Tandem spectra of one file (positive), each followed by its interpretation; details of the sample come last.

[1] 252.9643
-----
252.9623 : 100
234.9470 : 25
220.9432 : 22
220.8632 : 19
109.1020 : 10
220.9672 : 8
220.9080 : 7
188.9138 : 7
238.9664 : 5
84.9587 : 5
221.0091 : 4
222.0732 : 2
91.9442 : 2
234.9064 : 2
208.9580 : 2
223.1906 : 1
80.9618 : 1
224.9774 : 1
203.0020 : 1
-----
Reads as inorganic or metal-containing ion. Elutes at 1107 s.

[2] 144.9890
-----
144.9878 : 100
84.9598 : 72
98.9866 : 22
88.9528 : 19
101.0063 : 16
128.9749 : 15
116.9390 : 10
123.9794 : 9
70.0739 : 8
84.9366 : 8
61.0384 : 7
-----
Reads as inorganic or metal-containing ion. Elutes at 1105 s.

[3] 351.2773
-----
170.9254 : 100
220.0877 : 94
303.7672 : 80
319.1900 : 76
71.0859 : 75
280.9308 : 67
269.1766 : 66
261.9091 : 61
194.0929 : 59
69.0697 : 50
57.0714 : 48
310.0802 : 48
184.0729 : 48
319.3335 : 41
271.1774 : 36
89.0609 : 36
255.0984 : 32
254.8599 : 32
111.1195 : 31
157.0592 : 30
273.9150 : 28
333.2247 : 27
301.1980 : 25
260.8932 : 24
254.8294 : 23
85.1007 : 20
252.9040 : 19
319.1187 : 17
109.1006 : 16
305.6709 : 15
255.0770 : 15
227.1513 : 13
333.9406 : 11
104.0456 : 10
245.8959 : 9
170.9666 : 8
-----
No formula scored well. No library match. Elutes at 1082 s.

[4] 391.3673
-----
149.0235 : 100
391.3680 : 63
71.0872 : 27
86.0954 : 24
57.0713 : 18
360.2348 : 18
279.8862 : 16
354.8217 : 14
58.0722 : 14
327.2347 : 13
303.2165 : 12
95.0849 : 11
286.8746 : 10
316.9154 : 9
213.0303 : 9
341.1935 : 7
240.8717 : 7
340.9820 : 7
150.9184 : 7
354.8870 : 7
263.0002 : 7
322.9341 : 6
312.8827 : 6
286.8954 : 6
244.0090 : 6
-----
Tentative composition C23H48N2NaO+. This ion alone may not settle the call. Elutes at 1093 s.

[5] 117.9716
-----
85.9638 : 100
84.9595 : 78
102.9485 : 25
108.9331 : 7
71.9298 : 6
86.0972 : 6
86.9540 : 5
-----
Reads as inorganic or metal-containing ion. Elutes at 1106 s.

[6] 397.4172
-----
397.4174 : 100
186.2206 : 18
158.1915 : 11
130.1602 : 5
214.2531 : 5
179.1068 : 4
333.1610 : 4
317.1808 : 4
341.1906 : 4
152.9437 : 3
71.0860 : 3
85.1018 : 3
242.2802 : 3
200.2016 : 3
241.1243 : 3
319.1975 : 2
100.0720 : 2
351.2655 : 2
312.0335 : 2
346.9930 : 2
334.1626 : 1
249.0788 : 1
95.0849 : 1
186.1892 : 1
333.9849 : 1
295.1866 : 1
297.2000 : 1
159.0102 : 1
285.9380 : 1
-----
Ion formula C25H53N2O+; adduct and structure open. This scan alone may not settle the call. Elutes at 1083 s.

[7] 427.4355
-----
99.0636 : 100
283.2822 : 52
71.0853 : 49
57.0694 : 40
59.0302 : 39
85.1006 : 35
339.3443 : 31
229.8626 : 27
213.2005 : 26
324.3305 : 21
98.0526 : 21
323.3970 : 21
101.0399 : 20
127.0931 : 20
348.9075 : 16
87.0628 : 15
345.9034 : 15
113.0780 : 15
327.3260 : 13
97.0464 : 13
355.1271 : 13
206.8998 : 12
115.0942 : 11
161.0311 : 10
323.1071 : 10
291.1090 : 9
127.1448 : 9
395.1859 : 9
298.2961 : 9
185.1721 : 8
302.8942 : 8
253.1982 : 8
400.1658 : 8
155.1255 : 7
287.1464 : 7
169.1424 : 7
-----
No formula scored well. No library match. Elutes at 1089 s.

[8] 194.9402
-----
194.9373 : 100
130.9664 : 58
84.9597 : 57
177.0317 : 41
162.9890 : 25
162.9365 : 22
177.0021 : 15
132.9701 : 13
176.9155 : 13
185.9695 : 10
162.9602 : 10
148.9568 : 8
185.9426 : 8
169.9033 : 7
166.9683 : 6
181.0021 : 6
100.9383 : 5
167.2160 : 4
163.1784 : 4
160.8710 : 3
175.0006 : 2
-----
Reads as inorganic or metal-containing ion. Elutes at 1100 s.

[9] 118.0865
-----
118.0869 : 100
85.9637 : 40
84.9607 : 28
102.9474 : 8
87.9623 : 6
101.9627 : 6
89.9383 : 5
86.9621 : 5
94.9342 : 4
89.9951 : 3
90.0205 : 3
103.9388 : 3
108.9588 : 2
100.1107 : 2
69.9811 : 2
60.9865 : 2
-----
Reads as inorganic or metal-containing ion. Elutes at 1094 s.

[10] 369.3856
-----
369.3855 : 100 = C23H49N2O+ precursor
214.2539 : 26 = C14H32N+ (C9H17NO lost)
130.1605 : 15
57.0703 : 13 = C4H9+
71.0845 : 2
186.2218 : 1 = C12H28N+ (C11H21NO lost)
323.2265 : 1
282.0676 : 1
300.8921 : 1
-----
Tentative composition C23H49N2O+. This scan alone may not settle the call. Elutes at 1086 s.

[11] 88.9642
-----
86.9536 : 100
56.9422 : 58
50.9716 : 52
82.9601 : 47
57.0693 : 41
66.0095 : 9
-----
Reads as inorganic or metal-containing ion. Elutes at 1084 s.

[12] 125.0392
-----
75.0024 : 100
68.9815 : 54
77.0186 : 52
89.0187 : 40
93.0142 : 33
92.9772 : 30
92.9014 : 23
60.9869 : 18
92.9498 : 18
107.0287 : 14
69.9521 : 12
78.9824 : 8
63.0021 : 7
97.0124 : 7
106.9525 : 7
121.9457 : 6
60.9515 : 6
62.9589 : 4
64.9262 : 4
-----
Likely aluminium adduct ion: AlC2H10O4+. Elutes at 1096 s.

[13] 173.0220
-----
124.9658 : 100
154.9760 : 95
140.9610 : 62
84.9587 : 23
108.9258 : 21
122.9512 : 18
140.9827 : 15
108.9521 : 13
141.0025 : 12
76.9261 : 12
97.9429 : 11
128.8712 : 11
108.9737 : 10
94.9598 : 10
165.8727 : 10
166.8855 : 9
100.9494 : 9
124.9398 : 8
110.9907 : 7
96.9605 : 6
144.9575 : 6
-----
Reads as inorganic or metal-containing ion. Elutes at 1099 s.

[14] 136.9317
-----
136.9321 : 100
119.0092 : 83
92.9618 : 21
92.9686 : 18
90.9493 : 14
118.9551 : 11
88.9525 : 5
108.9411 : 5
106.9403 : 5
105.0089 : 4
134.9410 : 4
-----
Reads as inorganic or metal-containing ion. Elutes at 1107 s.

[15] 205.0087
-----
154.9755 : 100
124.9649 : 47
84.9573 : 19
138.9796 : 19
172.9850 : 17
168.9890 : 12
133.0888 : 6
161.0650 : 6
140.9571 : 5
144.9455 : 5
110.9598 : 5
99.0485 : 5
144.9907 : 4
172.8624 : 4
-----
Reads as inorganic or metal-containing ion. Elutes at 1102 s.

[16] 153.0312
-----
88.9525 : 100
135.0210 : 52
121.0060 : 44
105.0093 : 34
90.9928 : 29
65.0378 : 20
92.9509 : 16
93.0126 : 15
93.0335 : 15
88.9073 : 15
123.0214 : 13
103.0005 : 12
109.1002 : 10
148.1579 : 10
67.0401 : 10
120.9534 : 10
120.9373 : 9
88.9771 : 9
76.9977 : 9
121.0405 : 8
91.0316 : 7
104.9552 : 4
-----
Tentative composition C4H10O4P+. Much of the strong signal is not assigned to this ion. Elutes at 1084 s.

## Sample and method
Source: Mus musculus
Instrument: 6545 Q-TOF LC/MS
Run details: extract: chloroform-methanol-water (1:3:1); material: bronchoalveolar lavage fluid; treatment: sham; latitude and longitude as deposited: 40.00 N, 83.02 W; health: ARDS (acute respiratory distress syndrome)
Study: Untargeted metabolomics of mice BALF (treatment of ARDS with EVs)
